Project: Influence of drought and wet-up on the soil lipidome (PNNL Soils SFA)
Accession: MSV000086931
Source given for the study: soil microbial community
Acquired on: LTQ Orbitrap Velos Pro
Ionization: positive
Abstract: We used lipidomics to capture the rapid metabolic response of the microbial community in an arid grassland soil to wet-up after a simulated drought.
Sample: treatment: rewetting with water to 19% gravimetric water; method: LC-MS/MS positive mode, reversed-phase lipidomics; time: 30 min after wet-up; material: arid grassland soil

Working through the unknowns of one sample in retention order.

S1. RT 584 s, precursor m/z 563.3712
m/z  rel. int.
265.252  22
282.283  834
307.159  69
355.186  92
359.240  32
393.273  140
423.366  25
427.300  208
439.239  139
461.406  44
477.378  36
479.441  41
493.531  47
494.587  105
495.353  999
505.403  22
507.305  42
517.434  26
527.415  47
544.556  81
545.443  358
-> Best ion formula, uncertain: C36H51O5+. Another ion of the same compound would help confirm this. Much of the strong signal is not assigned to this ion.

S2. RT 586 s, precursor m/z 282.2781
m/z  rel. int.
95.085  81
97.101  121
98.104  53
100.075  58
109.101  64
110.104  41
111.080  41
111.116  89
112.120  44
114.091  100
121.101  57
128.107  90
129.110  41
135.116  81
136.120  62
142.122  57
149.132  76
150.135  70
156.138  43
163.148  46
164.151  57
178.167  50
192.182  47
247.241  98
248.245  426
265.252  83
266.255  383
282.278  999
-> Composition C18H36NO+; not identified further.

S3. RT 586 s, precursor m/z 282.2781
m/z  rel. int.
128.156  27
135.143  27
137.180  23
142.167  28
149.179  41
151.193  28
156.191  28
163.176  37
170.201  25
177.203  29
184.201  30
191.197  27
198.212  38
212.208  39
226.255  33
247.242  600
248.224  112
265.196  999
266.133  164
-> Best ion formula, uncertain: C18H36NO+. Much of the strong signal is not assigned to this ion.

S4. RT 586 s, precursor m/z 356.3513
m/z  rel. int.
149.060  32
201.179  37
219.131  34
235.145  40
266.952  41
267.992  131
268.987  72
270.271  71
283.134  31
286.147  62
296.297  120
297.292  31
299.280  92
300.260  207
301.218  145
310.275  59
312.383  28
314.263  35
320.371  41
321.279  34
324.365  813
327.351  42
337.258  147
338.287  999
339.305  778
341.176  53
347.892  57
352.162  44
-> Best ion formula, uncertain: C22H46NO2+.

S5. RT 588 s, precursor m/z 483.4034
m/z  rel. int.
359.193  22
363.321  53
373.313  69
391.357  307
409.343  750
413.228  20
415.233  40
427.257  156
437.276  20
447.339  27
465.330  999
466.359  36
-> Best ion formula, uncertain: C29H55O5+. A better scan would help confirm this. Much of the strong signal is not assigned to this ion.

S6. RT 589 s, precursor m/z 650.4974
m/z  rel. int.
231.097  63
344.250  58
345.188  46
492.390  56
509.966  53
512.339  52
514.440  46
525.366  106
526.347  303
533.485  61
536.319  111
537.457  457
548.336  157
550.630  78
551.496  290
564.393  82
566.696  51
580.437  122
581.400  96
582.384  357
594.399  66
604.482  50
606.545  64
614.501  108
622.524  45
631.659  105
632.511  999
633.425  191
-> Best ion formula, uncertain: C38H68NO7+. A better scan would help confirm this.

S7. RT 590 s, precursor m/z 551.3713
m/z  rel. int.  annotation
107.085  36
135.117  71  C10H15+
217.086  54  C13H13O3+
221.081  96  C12H13O4+
231.101  53  C14H15O3+
233.080  708  C13H13O4+
235.096  79  C13H15O4+
273.148  54  C17H21O3+
275.127  180  C16H19O4+
277.143  76  C16H21O4+
287.127  96  C17H19O4+
289.143  268  C17H21O4+
291.158  57  C17H23O4+
293.138  999  C16H21O5+
329.174  67  C20H25O4+
339.195  112  C22H27O3+
341.174  82  C21H25O4+
343.190  139  C21H27O4+
347.184  103  C20H27O5+
357.205  214  C22H29O4+
359.184  188  C21H27O5+
395.257  85  C26H35O3+
397.236  231  C25H33O4+
409.236  71  C26H33O4+
415.247  217  C25H35O5+
427.247  203  C26H35O5+
465.299  48  C30H41O4+ loss of C5H10O
483.309  136  C30H43O5+ loss of C5H8
-> Best ion formula, uncertain: C35H51O5+. Likely class: Prenol lipids. Estimated probability 0.76.

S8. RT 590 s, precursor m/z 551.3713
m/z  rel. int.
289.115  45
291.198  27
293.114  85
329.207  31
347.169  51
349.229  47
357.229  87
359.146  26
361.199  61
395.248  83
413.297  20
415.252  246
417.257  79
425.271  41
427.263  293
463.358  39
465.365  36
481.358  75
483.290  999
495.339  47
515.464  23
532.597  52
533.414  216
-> Best ion formula, uncertain: C35H51O5+. A better scan would help confirm this. Much of the strong signal is not assigned to this ion.

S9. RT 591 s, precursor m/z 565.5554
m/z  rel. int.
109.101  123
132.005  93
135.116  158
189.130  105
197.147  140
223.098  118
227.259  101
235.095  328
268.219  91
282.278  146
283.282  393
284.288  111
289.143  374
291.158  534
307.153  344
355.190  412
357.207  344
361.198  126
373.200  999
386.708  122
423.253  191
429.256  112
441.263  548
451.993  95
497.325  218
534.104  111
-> Best ion formula, uncertain: C36H71N2O2+. What was isolated is the M+2 isotope of that ion.

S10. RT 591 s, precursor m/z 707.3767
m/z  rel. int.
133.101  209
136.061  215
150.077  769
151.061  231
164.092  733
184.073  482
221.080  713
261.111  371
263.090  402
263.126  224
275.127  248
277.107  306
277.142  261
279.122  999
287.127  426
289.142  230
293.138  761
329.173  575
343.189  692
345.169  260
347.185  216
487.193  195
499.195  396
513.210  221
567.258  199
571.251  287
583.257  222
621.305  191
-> Small ions: 150.077 C6H8N5+, 136.061 C5H6N5+, 133.101 C10H13+. Possible markers: 136.061 (protonated adenine). Formula: undetermined. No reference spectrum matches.

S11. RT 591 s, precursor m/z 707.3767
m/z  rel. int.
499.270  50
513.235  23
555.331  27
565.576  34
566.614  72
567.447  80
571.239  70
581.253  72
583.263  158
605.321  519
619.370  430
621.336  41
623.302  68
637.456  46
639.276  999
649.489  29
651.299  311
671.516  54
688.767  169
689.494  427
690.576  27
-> Best ion formula, uncertain: C42H51N4O6+. Much of the strong signal is not assigned to this ion.

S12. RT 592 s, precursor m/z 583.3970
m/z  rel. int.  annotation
219.101  22
235.096  29
289.143  24
291.159  43  C17H23O4+
301.145  25
301.252  999  C21H33O+
301.754  751
302.255  156
355.190  35
357.205  32
361.200  27
373.200  38
375.216  34
379.211  27
391.211  330  C22H31O6+
441.888  24
442.389  34
459.274  23
-> C36H55O6+; most likely C36H54O6 as [M+H]+. No structure assigned. A better scan would help confirm this. Estimated probability 0.79.

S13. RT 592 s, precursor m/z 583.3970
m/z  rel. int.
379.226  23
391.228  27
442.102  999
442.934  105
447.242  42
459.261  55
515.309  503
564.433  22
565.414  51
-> Composition C36H55O6+; not identified further. A better scan would help confirm this. Much of the strong signal is not assigned to this ion.

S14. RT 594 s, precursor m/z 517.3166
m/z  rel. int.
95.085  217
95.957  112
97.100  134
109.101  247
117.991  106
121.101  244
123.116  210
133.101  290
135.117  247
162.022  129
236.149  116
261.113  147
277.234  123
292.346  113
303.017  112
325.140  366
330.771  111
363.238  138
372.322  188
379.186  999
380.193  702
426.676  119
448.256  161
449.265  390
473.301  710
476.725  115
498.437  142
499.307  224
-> Neutral losses: H2O to 499.307. Small ions: 135.117 C10H15+, 133.101 C10H13+, 123.116 C9H15+, 121.101 C9H13+, 109.101 C8H13+, 97.100 C7H13+, 95.085 C7H11+. Formula: undetermined. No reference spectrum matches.

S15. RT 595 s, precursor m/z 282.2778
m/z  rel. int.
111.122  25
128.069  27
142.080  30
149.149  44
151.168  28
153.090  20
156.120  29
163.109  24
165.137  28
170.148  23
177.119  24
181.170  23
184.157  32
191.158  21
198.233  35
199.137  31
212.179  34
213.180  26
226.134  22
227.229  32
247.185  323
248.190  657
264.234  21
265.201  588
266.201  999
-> Best ion formula, uncertain: C18H36NO+. A better scan would help confirm this. Much of the strong signal is not assigned to this ion.

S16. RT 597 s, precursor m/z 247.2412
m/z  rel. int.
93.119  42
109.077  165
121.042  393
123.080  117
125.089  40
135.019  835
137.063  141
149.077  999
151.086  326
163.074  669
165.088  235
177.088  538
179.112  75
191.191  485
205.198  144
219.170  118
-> Composition C18H31+; not identified further. A better scan would help confirm this. Much of the strong signal is not assigned to this ion.

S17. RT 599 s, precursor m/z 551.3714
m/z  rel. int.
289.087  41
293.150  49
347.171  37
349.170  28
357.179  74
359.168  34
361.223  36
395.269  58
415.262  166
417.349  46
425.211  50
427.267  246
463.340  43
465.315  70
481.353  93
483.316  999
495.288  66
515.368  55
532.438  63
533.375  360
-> Best ion formula, uncertain: C35H51O5+. A better scan would help confirm this. Much of the strong signal is not assigned to this ion.

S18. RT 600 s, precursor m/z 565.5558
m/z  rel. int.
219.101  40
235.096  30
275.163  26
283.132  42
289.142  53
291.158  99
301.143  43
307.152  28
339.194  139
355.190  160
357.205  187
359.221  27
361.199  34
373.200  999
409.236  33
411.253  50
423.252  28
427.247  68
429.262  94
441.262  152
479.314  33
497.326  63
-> Composition C36H71N2O2+; not identified further. What was isolated is the M+2 isotope of that ion.

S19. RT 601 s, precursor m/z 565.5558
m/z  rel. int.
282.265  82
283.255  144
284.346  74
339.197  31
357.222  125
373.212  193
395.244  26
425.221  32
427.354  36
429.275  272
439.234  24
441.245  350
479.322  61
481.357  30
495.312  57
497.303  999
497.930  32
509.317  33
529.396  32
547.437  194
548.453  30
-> Composition C36H71N2O2+; not identified further. What was isolated is the M+2 isotope of that ion.
